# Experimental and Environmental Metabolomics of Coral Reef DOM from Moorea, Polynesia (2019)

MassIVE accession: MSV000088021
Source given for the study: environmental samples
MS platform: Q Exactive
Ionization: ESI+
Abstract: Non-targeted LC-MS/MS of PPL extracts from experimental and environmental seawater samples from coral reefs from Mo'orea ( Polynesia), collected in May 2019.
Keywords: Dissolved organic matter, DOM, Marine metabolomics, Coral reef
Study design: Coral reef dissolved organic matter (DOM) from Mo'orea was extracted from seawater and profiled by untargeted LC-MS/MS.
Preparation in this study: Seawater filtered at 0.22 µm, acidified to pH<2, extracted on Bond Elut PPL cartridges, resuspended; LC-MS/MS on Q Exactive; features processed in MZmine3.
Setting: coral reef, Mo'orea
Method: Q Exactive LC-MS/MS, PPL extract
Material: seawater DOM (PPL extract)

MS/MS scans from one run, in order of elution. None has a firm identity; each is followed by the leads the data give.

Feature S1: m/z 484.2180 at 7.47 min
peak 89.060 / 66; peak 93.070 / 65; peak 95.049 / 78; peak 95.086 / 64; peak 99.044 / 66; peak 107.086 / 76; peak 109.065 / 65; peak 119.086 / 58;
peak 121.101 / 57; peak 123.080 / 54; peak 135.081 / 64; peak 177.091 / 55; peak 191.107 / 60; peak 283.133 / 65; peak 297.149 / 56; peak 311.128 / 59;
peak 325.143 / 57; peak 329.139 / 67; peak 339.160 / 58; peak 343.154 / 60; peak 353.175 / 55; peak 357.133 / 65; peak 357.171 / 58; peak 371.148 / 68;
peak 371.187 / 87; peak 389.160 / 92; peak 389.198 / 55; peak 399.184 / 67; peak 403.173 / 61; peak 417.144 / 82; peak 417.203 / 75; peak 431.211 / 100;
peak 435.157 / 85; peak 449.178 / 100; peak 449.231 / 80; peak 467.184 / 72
C23H34NO10+; most likely C23H30O10 as [M+NH4]+. No structure assigned. This scan alone may not settle the call.
Annotated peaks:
89.060: C4H9O2+
93.070: C7H9+
95.049: C6H7O+
95.086: C7H11+
99.044: C5H7O2+
107.086: C8H11+
109.065: C7H9O+
119.086: C9H11+
121.101: C9H13+
123.080: C8H11O+
135.081: C9H11O+
177.091: C11H13O2+
191.107: C12H15O2+
325.143: C20H21O4+ (C3H13NO6 lost)
339.160: C21H23O4+ (C2H11NO6 lost)
343.154: C20H23O5+ (C3H11NO5 lost)
353.175: C22H25O4+ (CH9NO6 lost)
357.133: C20H21O6+ (C3H13NO4 lost)
357.171: C21H25O5+ (C2H9NO5 lost)
371.148: C21H23O6+ (C2H11NO4 lost)
371.187: C22H27O5+ (CH7NO5 lost)
389.160: C21H25O7+ (C2H9NO3 lost)

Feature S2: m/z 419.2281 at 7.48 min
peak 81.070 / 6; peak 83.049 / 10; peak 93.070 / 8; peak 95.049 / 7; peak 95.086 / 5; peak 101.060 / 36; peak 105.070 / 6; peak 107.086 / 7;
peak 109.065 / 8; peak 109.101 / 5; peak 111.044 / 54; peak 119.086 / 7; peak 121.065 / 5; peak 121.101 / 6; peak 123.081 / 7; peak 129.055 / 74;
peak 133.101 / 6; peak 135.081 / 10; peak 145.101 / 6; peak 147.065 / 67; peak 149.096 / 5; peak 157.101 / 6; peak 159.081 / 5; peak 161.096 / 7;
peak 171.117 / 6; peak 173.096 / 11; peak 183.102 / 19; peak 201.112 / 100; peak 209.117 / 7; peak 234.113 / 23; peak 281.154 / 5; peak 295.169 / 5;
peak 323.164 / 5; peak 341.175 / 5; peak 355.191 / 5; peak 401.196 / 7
Tentatively (AA-BD)2 linear, O=C(O)CCCCC(=O)OCCCCOC(=O)CCCCC(=O)OCCCCO (C20H34O9, [M+H]+).
Possible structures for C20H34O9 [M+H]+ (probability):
(AA-BD)2 linear, O=C(O)CCCCC(=O)OCCCCOC(=O)CCCCC(=O)OCCCCO, p=0.58
something else, p=0.42
Annotated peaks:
81.070: C6H9+
83.049: C5H7O+
93.070: C7H9+
95.049: C6H7O+
95.086: C7H11+
101.060: C5H9O2+
105.070: C8H9+
107.086: C8H11+
109.065: C7H9O+
109.101: C8H13+
111.044: C6H7O2+
119.086: C9H11+
121.065: C8H9O+
121.101: C9H13+
123.081: C8H11O+
129.055: C6H9O3+
133.101: C10H13+
135.081: C9H11O+
145.101: C11H13+
147.065: C6H11O4+
149.096: C10H13O+
157.101: C12H13+
159.081: C11H11O+
161.096: C11H13O+
171.117: C13H15+
173.096: C12H13O+
183.102: C10H15O3+
201.112: C10H17O4+
209.117: C12H17O3+

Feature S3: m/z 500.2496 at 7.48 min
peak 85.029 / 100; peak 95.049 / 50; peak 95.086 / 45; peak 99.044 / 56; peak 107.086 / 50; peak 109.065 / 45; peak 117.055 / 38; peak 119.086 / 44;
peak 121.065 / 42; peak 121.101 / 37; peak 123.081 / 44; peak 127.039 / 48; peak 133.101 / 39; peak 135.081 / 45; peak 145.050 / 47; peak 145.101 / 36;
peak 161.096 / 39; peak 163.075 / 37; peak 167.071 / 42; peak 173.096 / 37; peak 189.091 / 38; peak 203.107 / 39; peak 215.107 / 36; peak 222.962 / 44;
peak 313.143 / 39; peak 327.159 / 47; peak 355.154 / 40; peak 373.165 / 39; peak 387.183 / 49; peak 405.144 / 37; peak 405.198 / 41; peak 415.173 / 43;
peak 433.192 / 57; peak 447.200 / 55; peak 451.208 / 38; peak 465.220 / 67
C24H38NO10+; most likely C24H34O10 as [M+NH4]+. No structure assigned.
Annotated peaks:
85.029: C4H5O2+
95.049: C6H7O+
95.086: C7H11+
99.044: C5H7O2+
107.086: C8H11+
109.065: C7H9O+
117.055: C5H9O3+
119.086: C9H11+
121.065: C8H9O+
121.101: C9H13+
123.081: C8H11O+
127.039: C6H7O3+
133.101: C10H13+
135.081: C9H11O+
145.050: C6H9O4+
145.101: C11H13+
161.096: C11H13O+
163.075: C10H11O2+
167.071: C9H11O3+
173.096: C12H13O+
189.091: C12H13O2+
203.107: C13H15O2+
215.107: C14H15O2+
355.154: C21H23O5+ (C3H15NO5 lost)
373.165: C21H25O6+ (C3H13NO4 lost)
